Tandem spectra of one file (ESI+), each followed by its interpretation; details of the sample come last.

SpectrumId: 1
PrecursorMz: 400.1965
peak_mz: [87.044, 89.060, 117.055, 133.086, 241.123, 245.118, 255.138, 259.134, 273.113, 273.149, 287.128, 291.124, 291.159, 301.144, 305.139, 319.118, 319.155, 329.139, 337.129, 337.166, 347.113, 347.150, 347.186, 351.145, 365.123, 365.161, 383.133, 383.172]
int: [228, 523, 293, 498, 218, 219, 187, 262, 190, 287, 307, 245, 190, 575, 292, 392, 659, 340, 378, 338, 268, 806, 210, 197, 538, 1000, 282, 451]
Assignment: Fragments: 347.150 C19H23O6+, 319.155 C18H23O5+, 319.118 C17H19O6+, 301.144 C18H21O4+, 133.086 C6H13O3+, 89.060 C4H9O2+. Ion C19H30NO8+, likely [M+NH4]+ of C19H26O8; structure open. Confidence 0.98. Elutes at 5.3 min.

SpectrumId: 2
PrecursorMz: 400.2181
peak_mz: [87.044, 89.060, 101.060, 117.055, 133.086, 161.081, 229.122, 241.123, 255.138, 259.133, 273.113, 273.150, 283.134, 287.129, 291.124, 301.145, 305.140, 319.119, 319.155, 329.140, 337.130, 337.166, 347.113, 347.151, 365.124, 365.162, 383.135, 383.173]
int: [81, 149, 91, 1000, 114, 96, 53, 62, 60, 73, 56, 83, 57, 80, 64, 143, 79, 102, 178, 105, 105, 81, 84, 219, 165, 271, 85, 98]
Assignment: Assigned ions: 133.086 C6H13O3+, 117.055 C5H9O3+, 89.060 C4H9O2+. Tentatively COC(=O)COCCOCCOCCOCCOCCOCC(=O)OC or a related isomer (C16H30O10, [M+NH4]+). Elutes at 5.2 min.

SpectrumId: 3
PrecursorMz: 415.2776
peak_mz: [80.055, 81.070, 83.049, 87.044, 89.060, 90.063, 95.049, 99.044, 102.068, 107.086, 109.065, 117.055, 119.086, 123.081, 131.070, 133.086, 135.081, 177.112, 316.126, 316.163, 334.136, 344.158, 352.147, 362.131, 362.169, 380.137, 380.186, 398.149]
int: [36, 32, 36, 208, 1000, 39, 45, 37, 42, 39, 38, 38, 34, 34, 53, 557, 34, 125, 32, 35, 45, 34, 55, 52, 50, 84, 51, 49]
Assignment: Fragments with one fitting formula: 133.086 C6H13O3+, 89.060 C4H9O2+, 87.044 C4H7O2+. Elutes at 5.2 min.

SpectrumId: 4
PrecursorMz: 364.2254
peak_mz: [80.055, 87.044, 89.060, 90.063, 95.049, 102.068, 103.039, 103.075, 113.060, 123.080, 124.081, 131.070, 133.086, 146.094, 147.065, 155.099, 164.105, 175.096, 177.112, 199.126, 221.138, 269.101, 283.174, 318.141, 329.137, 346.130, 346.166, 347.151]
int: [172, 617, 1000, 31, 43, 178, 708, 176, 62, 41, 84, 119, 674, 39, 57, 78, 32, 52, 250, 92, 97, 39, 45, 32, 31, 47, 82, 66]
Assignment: Fragments with one fitting formula: 133.086 C6H13O3+, 103.039 C4H7O3+, 89.060 C4H9O2+. Elutes at 5.0 min.

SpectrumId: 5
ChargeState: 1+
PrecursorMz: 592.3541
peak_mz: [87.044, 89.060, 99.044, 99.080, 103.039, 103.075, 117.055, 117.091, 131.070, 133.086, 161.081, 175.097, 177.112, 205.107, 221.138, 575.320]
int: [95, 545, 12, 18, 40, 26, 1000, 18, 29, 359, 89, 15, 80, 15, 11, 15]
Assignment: Assigned ions: 117.055 C5H9O3+, 89.060 C4H9O2+. [M+NH4]+ of C25H50O14, probably COC(=O)COCCOCCOCCOCCOCCOCCOCCOCCOCCOCCOCCO. Likely class: Carboxylic acids and derivatives. Confidence 0.74. Elutes at 5.1 min.
Chance of each structure for C25H50O14 [M+NH4]+: COC(=O)COCCOCCOCCOCCOCCOCCOCCOCCOCCOCCOCCO 74% | other 26%

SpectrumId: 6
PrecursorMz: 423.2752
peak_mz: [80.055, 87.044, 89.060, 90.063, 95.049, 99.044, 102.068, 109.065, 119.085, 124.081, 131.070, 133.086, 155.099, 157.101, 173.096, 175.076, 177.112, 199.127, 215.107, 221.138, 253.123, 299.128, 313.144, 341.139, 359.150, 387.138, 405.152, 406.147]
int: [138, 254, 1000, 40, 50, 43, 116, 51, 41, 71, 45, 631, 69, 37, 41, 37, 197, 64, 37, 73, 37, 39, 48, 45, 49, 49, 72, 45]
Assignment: Fragments with one fitting formula: 133.086 C6H13O3+, 89.060 C4H9O2+, 87.044 C4H7O2+. Elutes at 5.1 min.

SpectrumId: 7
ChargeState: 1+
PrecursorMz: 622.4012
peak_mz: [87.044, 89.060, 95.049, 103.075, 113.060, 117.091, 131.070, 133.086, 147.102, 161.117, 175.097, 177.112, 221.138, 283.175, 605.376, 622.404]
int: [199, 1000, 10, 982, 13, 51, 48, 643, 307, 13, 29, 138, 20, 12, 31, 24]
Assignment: Assigned ions: 147.102 C7H15O3+, 133.086 C6H13O3+, 103.075 C5H11O2+, 89.060 C4H9O2+. Tentatively COCCOCCOCCOCCOCCOCCOCCOCCOCCOCCOCCOCCOCCO (C27H56O14, [M+NH4]+). Likely class: Organooxygen compounds. Confidence 0.65. Elutes at 5.1 min.
Chance of each structure for C27H56O14 [M+NH4]+: COCCOCCOCCOCCOCCOCCOCCOCCOCCOCCOCCOCCOCCO 65% | other 35%

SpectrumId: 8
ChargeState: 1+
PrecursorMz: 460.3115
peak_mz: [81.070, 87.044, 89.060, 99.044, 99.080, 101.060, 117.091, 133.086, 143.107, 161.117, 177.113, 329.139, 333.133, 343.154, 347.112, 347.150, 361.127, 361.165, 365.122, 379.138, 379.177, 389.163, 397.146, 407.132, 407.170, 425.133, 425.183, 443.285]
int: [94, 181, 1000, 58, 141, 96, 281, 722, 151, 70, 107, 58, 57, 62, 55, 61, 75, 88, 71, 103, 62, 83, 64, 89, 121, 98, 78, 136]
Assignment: Mass differences fit NH3 to 443.285. Ion C20H46NO10+, likely [M+NH4]+ of C20H42O10; structure open. This scan alone may not settle the call. Confidence 0.93. Elutes at 5.1 min.

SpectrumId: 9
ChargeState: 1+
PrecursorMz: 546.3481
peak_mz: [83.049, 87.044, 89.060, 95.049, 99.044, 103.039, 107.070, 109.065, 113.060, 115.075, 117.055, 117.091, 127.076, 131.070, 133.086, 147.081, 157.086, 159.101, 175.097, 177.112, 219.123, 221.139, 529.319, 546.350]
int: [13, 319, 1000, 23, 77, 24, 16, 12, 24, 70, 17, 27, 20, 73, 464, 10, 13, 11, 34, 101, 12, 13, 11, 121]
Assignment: Main product ions: 177.112 C8H17O4+, 133.086 C6H13O3+, 89.060 C4H9O2+, 87.044 C4H7O2+. Ion C24H52NO12+, likely [M+NH4]+ of C24H48O12; structure open. Likely class: Organooxygen compounds. Confidence 0.88. Elutes at 5.2 min.
Chance of each structure: C=COCCOCCOCCOCCOCCOCCOCCOCCOCCOCCOCCO as [M+NH4]+ 32% | C1COCCOCCOCCOCCOCCOCCOCCOCCOCCOCCOCCO1 as [M+NH4]+ 7% | NCCOCCOCCOCCOCCOCCOCCOCCOCCOCCOCCOCCO as [M+H]+ 5% | C=CCOCC(O)COCCOCCOCCOCCOCCOCCOCCOCCOCCO as [M+NH4]+ (in silico) 3% | other 53%

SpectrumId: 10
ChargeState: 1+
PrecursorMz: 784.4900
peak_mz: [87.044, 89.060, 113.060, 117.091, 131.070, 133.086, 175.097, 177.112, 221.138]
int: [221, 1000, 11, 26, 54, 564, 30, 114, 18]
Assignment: Peaks explained: 177.112 C8H17O4+, 133.086 C6H13O3+, 131.070 C6H11O3+, 89.060 C4H9O2+, 87.044 C4H7O2+. [M+NH4]+ of C34H70O18, probably HO-PEG17-OH, OCCOCCOCCOCCOCCOCCOCCOCCOCCOCCOCCOCCOCCOCCOCCOCCOCCO. Likely class: Organooxygen compounds. Confidence 0.87. Elutes at 5.1 min.
Chance of each structure for C34H70O18 [M+NH4]+: HO-PEG17-OH, OCCOCCOCCOCCOCCOCCOCCOCCOCCOCCOCCOCCOCCOCCOCCOCCOCCO 87% | other 13%

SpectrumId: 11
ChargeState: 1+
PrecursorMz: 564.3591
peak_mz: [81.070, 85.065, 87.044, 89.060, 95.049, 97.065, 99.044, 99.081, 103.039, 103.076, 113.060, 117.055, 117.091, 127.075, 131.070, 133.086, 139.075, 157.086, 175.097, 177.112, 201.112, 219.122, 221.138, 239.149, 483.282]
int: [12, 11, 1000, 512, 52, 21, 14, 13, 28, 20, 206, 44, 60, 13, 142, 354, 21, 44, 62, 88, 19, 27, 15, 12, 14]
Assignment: Assigned ions: 133.086 C6H13O3+, 113.060 C6H9O2+, 89.060 C4H9O2+, 87.044 C4H7O2+. [M+NH4]+ of C24H50O13, probably dodecaethylene glycol, OCCOCCOCCOCCOCCOCCOCCOCCOCCOCCOCCOCCO. Likely class: Organooxygen compounds. Confidence 0.86. Elutes at 5.1 min.
Chance of each structure for C24H50O13 [M+NH4]+: dodecaethylene glycol, OCCOCCOCCOCCOCCOCCOCCOCCOCCOCCOCCOCCO 86% | other 14%

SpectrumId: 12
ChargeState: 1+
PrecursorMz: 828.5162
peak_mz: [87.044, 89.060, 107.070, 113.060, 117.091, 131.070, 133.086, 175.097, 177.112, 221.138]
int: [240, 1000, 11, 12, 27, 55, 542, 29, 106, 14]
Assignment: Assigned ions: 133.086 C6H13O3+, 89.060 C4H9O2+, 87.044 C4H7O2+. [M+NH4]+ of C36H74O19, probably OCCOCCOCCOCCOCCOCCOCCOCCOCCOCCOCCOCCOCCOCCOCCOCCOCCOCCO. Likely class: Organooxygen compounds. Confidence 0.70. Elutes at 5.2 min.
Chance of each structure for C36H74O19 [M+NH4]+: OCCOCCOCCOCCOCCOCCOCCOCCOCCOCCOCCOCCOCCOCCOCCOCCOCCOCCO 70% | other 30%

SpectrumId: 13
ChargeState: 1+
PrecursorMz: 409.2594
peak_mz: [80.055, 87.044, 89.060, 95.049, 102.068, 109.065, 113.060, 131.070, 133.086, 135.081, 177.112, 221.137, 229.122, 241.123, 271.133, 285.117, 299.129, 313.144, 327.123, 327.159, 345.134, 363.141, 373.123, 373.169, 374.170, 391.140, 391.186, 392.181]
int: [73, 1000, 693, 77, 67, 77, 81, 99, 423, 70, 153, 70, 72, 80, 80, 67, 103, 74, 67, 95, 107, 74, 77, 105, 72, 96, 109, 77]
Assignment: Fragments with one fitting formula: 133.086 C6H13O3+, 89.060 C4H9O2+, 87.044 C4H7O2+. Formula candidates: C23H37O6+, score 0.18. Elutes at 5.1 min.

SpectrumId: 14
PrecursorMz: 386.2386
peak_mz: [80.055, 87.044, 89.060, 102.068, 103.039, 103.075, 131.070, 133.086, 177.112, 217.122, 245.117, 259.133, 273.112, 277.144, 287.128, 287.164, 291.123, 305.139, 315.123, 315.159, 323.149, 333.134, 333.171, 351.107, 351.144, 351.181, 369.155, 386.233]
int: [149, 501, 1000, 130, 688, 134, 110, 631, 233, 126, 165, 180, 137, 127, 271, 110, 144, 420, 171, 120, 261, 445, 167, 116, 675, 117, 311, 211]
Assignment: Fragment formulas: 133.086 C6H13O3+, 103.039 C4H7O3+, 89.060 C4H9O2+. Ion C16H36NO9+, likely [M+NH4]+ of C16H32O9; structure open. Much of the strong signal is not assigned to this ion. Elutes at 5.1 min.

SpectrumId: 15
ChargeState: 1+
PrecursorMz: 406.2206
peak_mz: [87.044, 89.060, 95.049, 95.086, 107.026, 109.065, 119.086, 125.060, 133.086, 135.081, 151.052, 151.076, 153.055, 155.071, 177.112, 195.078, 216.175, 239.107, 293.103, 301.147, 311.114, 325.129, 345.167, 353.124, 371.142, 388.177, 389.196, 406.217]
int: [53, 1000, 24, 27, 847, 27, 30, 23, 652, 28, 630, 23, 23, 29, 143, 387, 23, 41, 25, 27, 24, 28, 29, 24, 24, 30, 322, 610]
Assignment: Fragments with one fitting formula: 133.086 C6H13O3+, 89.060 C4H9O2+, 87.044 C4H7O2+. Elutes at 5.1 min.

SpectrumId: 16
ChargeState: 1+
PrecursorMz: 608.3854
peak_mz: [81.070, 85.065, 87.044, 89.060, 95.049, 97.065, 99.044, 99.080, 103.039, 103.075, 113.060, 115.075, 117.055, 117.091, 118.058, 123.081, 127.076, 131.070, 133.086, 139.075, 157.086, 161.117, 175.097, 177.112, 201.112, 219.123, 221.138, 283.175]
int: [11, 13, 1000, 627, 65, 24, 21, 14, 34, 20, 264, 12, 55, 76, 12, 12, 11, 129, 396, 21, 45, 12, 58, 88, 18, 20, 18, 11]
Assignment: Fragments: 177.112 C8H17O4+, 133.086 C6H13O3+, 131.070 C6H11O3+, 113.060 C6H9O2+, 89.060 C4H9O2+, 87.044 C4H7O2+. [M+NH4]+ of C26H54O14, probably HO-PEG13-OH, OCCOCCOCCOCCOCCOCCOCCOCCOCCOCCOCCOCCOCCO. Likely class: Organooxygen compounds. Confidence 0.79. Elutes at 5.2 min.
Chance of each structure for C26H54O14 [M+NH4]+: HO-PEG13-OH, OCCOCCOCCOCCOCCOCCOCCOCCOCCOCCOCCOCCOCCO 79% | other 21%

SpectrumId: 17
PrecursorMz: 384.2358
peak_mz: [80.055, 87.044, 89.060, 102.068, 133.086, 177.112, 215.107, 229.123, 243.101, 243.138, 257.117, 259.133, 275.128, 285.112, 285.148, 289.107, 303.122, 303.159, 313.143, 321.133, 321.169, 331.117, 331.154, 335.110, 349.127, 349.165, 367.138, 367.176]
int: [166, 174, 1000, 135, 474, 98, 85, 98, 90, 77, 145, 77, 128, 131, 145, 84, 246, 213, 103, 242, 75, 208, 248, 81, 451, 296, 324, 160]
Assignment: Ion formula probably C18H35NNaO6+. This ion alone may not settle the call. Much of the strong signal is not assigned to this ion. Elutes at 5.1 min.

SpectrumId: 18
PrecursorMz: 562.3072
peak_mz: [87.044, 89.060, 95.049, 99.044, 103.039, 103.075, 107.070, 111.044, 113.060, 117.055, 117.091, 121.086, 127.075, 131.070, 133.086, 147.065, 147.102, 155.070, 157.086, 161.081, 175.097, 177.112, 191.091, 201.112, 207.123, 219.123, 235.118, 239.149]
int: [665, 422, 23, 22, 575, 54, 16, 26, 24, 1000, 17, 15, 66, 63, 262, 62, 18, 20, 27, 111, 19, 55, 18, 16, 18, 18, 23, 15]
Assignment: Peaks explained: 117.055 C5H9O3+, 87.044 C4H7O2+. Tentatively COC(=O)COCCOCCOCCOCCOCCOCCOCCOCCOCCOCC(=O)O (C23H44O14, [M+NH4]+). Likely class: Carboxylic acids and derivatives. Confidence 0.61. Elutes at 5.1 min.
Chance of each structure for C23H44O14 [M+NH4]+: COC(=O)COCCOCCOCCOCCOCCOCCOCCOCCOCCOCC(=O)O 61% | other 39%

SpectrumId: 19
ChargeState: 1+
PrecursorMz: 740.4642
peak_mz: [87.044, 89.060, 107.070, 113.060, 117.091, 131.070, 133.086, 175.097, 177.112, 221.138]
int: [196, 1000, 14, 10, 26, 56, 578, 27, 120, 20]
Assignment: [M+NH4]+ of C32H66O17, probably HO-PEG16-OH, OCCOCCOCCOCCOCCOCCOCCOCCOCCOCCOCCOCCOCCOCCOCCOCCO. Likely class: Organooxygen compounds. Confidence 0.84. Elutes at 5.1 min.
Chance of each structure for C32H66O17 [M+NH4]+: HO-PEG16-OH, OCCOCCOCCOCCOCCOCCOCCOCCOCCOCCOCCOCCOCCOCCOCCOCCO 84% | other 16%

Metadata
Source given for the study: environmental samples
Acquired on: Q Exactive
Study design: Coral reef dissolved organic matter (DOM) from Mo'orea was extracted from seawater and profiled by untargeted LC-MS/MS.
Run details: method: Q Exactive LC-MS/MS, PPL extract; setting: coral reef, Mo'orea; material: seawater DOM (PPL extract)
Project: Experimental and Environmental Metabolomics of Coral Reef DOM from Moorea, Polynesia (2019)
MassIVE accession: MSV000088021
